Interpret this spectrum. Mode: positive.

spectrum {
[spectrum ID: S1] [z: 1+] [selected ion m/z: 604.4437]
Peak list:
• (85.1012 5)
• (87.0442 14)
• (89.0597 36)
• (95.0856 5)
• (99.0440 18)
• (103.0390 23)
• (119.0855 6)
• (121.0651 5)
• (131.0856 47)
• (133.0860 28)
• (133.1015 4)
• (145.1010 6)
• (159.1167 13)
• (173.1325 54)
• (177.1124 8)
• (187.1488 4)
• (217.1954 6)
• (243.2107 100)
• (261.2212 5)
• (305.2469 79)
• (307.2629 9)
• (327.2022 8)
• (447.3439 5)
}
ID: Low-mass fragments fit 173.1325 C13H17+, 159.1167 C12H15+, 145.1010 C11H13+, 131.0856 C10H11+, 119.0855 C9H11+, 103.0390 C4H7O3+, 95.0856 C7H11+, 89.0597 C4H9O2+, 87.0442 C4H7O2+, 85.1012 C6H13+. Commonly read as 89.0597 (polyethylene glycol unit), though other structures fit. Formula candidates: C32H62NO9+ (100% of fragment height). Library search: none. RT 789 s.
